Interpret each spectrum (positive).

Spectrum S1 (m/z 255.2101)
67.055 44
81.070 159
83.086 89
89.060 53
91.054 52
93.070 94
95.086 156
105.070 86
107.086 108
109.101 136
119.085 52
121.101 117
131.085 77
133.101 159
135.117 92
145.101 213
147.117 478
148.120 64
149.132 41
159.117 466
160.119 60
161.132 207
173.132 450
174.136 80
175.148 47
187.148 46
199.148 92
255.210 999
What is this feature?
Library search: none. Formula: undetermined. Fragments with one fitting formula: 149.132 C11H17+, 133.101 C10H13+, 121.101 C9H13+, 119.085 C9H11+, 109.101 C8H13+, 107.086 C8H11+, 105.070 C8H9+, 95.086 C7H11+, 93.070 C7H9+, 91.054 C7H7+, 83.086 C6H11+, 81.070 C6H9+, 67.055 C5H7+. RT = 16.2 min

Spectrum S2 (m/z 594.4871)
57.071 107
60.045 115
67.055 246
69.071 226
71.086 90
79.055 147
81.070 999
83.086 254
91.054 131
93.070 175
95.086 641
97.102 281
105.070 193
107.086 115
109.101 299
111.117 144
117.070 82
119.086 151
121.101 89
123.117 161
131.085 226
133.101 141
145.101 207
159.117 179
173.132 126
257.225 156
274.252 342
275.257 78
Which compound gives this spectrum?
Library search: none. Formula: undetermined. Fragments with one fitting formula: 133.101 C10H13+, 131.085 C10H11+, 123.117 C9H15+, 121.101 C9H13+, 119.086 C9H11+, 117.070 C9H9+, 111.117 C8H15+, 109.101 C8H13+, 107.086 C8H11+, 105.070 C8H9+, 97.102 C7H13+, 95.086 C7H11+, 93.070 C7H9+, 91.054 C7H7+, 83.086 C6H11+, 81.070 C6H9+, 79.055 C6H7+, 71.086 C5H11+, 69.071 C5H9+, 67.055 C5H7+, 60.045 C2H6NO+. RT = 16.2 min

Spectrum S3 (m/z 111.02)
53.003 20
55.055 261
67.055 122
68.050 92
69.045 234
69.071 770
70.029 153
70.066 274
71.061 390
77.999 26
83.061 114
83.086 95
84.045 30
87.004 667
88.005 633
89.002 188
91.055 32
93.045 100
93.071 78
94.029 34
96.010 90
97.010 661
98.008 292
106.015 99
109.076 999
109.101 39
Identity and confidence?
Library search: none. Formula: undetermined. RT = 16.2 min

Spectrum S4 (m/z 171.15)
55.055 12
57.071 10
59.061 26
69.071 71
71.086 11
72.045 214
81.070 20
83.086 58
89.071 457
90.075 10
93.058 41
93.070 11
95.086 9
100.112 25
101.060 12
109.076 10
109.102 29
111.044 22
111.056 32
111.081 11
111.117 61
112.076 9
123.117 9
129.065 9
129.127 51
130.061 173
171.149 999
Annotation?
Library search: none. Formula: undetermined. Fragments with one fitting formula: 129.127 C8H17O+, 111.117 C8H15+, 109.102 C8H13+, 100.112 C6H14N+, 89.071 C3H9N2O+, 83.086 C6H11+, 72.045 C3H6NO+, 69.071 C5H9+. RT = 16.2 min

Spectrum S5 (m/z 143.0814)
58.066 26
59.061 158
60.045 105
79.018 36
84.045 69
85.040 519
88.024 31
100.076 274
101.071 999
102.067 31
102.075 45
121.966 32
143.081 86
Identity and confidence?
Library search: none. Formula: undetermined. Fragments with one fitting formula: 101.071 C4H9N2O+, 100.076 C5H10NO+, 85.040 C3H5N2O+, 84.045 C4H6NO+, 60.045 C2H6NO+, 59.061 C2H7N2+. RT = 16.2 min

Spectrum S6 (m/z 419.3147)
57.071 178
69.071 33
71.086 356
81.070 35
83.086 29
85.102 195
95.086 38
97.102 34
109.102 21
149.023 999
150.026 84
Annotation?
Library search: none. Formula: undetermined. Fragments with one fitting formula: 85.102 C6H13+, 71.086 C5H11+. RT = 16.2 min

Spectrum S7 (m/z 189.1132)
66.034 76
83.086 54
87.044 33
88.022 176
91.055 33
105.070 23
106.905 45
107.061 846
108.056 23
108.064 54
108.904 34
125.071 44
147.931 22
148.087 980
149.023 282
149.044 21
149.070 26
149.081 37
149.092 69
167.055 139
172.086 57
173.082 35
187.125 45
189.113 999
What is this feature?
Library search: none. Formula: undetermined. Fragments with one fitting formula: 107.061 C6H7N2+, 83.086 C6H11+, 66.034 C4H4N+. RT = 16.2 min

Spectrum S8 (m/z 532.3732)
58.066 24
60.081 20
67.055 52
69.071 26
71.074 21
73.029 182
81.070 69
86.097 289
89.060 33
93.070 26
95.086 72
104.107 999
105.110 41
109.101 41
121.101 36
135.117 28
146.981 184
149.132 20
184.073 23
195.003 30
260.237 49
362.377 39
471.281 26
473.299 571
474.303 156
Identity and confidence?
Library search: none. Formula: undetermined. Fragments with one fitting formula: 104.107 C5H14NO+, 95.086 C7H11+, 86.097 C5H12N+, 81.070 C6H9+, 73.029 C3H5O2+, 67.055 C5H7+. Often a marker: 104.107 (choline); isomers are possible. RT = 16.3 min

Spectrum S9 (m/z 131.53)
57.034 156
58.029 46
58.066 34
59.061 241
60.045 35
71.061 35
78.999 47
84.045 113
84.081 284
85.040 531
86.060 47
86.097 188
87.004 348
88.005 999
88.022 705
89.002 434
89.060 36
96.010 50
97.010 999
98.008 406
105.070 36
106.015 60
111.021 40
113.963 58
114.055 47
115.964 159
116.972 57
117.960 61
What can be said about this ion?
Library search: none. Formula: undetermined. RT = 16.3 min

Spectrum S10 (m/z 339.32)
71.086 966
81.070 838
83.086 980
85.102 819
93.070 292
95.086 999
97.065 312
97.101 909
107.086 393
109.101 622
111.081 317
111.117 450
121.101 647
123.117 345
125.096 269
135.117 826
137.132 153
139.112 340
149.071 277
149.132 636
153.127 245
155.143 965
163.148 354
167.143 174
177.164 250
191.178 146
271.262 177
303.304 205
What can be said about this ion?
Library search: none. Formula: undetermined. Fragments with one fitting formula: 125.096 C8H13O+, 123.117 C9H15+, 121.101 C9H13+, 111.117 C8H15+, 111.081 C7H11O+, 109.101 C8H13+, 107.086 C8H11+, 97.101 C7H13+, 97.065 C6H9O+, 95.086 C7H11+, 93.070 C7H9+, 85.102 C6H13+, 83.086 C6H11+, 81.070 C6H9+, 71.086 C5H11+. RT = 16.3 min

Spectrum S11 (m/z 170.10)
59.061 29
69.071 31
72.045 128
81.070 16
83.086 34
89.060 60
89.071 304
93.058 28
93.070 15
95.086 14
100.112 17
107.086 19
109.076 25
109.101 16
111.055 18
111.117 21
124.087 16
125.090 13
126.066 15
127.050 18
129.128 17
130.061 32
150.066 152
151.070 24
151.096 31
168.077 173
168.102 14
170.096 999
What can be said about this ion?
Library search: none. Formula: undetermined. Fragments with one fitting formula: 111.117 C8H15+, 109.101 C8H13+, 107.086 C8H11+, 89.071 C3H9N2O+, 83.086 C6H11+, 81.070 C6H9+, 69.071 C5H9+, 59.061 C2H7N2+. RT = 16.3 min

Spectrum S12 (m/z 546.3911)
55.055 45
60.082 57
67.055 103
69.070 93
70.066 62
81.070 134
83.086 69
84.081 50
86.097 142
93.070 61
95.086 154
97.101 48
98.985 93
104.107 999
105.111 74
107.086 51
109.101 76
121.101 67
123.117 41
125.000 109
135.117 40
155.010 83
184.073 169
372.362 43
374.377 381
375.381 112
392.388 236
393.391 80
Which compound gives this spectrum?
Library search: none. Formula: undetermined. Fragments with one fitting formula: 121.101 C9H13+, 109.101 C8H13+, 107.086 C8H11+, 104.107 C5H14NO+, 95.086 C7H11+, 93.070 C7H9+, 86.097 C5H12N+, 84.081 C5H10N+, 83.086 C6H11+, 81.070 C6H9+, 70.066 C4H8N+, 69.070 C5H9+, 67.055 C5H7+, 60.082 C3H10N+. Often a marker: 104.107 (choline); isomers are possible. RT = 16.3 min

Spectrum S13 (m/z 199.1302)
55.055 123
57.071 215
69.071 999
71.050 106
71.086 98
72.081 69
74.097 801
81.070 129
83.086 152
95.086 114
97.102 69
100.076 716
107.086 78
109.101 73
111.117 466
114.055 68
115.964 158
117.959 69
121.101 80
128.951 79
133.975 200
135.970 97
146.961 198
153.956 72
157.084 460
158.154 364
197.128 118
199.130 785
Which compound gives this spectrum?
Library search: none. Formula: undetermined. Fragments with one fitting formula: 71.086 C5H11+, 57.071 C4H9+. RT = 16.3 min

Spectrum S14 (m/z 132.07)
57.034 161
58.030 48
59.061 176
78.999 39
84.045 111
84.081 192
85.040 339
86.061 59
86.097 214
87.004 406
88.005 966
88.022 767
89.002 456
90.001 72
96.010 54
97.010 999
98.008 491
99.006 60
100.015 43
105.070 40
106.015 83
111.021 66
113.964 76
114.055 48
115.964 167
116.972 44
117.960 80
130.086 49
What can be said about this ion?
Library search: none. Formula: undetermined. RT = 16.3 min

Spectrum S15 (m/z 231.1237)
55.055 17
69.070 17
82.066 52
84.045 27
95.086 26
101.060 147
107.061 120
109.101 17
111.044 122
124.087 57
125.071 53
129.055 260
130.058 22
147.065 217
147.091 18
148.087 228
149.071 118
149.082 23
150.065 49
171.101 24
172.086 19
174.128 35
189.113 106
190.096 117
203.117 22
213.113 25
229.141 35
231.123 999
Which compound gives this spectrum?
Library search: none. Formula: undetermined. Fragments with one fitting formula: 174.128 C12H16N+, 149.082 C6H13O4+, 129.055 C6H9O3+, 125.071 C6H9N2O+, 124.087 C6H10N3+, 111.044 C6H7O2+, 109.101 C8H13+, 107.061 C6H7N2+, 101.060 C5H9O2+, 95.086 C7H11+, 84.045 C4H6NO+, 82.066 C5H8N+, 69.070 C5H9+. RT = 16.4 min

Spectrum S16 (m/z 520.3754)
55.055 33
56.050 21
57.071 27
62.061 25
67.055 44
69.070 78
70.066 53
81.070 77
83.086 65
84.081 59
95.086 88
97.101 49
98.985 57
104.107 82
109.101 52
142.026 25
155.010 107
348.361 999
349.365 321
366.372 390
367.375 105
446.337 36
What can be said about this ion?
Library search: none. Formula: undetermined. Fragments with one fitting formula: 109.101 C8H13+, 104.107 C5H14NO+, 95.086 C7H11+, 84.081 C5H10N+, 83.086 C6H11+, 81.070 C6H9+, 70.066 C4H8N+, 69.070 C5H9+. RT = 16.4 min

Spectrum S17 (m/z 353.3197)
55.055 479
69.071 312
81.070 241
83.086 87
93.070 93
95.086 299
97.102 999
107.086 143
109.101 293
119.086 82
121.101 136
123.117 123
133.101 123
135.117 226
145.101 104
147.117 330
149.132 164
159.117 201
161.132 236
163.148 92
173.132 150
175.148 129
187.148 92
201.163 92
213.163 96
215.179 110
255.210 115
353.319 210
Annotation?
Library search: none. Formula: undetermined. Fragments with one fitting formula: 133.101 C10H13+, 123.117 C9H15+, 121.101 C9H13+, 119.086 C9H11+, 109.101 C8H13+, 107.086 C8H11+, 97.102 C7H13+, 95.086 C7H11+, 93.070 C7H9+, 83.086 C6H11+, 81.070 C6H9+, 69.071 C5H9+. RT = 16.4 min

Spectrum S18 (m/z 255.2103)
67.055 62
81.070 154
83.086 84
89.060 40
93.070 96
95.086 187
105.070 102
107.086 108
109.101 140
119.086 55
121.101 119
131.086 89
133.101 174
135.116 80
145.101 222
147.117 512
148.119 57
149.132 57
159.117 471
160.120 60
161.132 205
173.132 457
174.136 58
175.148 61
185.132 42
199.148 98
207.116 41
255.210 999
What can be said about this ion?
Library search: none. Formula: undetermined. Fragments with one fitting formula: 131.086 C10H11+, 121.101 C9H13+, 119.086 C9H11+, 109.101 C8H13+, 107.086 C8H11+, 105.070 C8H9+, 95.086 C7H11+, 93.070 C7H9+, 83.086 C6H11+, 81.070 C6H9+, 67.055 C5H7+. RT = 16.4 min

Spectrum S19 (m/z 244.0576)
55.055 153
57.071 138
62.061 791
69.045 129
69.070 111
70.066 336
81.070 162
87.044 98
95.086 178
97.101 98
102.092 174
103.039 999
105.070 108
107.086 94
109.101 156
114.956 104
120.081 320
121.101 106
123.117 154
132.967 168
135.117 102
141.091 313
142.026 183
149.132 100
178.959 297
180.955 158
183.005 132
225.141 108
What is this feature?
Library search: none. Formula: undetermined. Fragments with one fitting formula: 120.081 C8H10N+, 105.070 C8H9+, 103.039 C4H7O3+, 102.092 C5H12NO+, 87.044 C4H7O2+, 81.070 C6H9+, 70.066 C4H8N+, 69.070 C5H9+, 69.045 C3H5N2+, 62.061 C2H8NO+, 57.071 C4H9+. Often a marker: 120.081 (phenylalanine immonium), 70.066 (proline immonium); isomers are possible. RT = 16.4 min

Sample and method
Source: Nostoc punctiforme
Instrument: Q Exactive
Preparation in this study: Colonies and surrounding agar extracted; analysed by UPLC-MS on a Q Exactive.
Sample: medium: BG11 agar (with nitrogen); extract: colony and surrounding agar; genotype: pks2 knockout; strain: ATCC 29133 (PCC 73102)
Title: Nostoc punctiforme ATCC 29133
Repository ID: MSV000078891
